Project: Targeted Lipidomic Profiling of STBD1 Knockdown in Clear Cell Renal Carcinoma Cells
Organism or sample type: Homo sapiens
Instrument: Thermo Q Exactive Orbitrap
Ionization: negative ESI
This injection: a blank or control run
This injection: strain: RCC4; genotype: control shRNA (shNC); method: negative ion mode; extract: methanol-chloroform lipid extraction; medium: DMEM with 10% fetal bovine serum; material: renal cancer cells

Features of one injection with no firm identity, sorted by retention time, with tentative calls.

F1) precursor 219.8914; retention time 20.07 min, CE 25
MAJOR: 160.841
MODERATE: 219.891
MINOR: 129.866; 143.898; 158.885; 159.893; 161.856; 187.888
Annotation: Reads as inorganic or metal-containing ion. Confidence 0.80.

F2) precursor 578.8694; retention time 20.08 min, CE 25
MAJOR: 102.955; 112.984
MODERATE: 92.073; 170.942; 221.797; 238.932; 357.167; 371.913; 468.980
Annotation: Reads as inorganic or metal-containing ion. Confidence 0.80.

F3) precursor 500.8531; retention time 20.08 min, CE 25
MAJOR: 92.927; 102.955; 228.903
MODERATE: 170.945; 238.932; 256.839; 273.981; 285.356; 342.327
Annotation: Reads as inorganic or metal-containing ion. Confidence 0.80.

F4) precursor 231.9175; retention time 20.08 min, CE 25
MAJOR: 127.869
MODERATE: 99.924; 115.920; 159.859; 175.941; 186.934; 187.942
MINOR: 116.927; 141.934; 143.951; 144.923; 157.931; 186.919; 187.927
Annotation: Reads as inorganic or metal-containing ion. Confidence 0.80. The spectrum may be mixed.

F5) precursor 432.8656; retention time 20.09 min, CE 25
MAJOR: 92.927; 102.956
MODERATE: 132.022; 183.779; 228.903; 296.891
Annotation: Reads as inorganic or metal-containing ion. Confidence 0.80.

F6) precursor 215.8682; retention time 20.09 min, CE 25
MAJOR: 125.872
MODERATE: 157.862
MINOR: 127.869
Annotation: Reads as inorganic or metal-containing ion. Confidence 0.80.

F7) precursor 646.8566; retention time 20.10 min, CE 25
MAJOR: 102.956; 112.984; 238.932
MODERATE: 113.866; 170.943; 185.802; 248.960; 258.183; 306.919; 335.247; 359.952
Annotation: Reads as inorganic or metal-containing ion. Confidence 0.80.

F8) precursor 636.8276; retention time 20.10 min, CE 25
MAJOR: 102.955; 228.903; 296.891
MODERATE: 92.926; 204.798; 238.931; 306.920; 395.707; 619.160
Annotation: Reads as inorganic or metal-containing ion. Confidence 0.80.
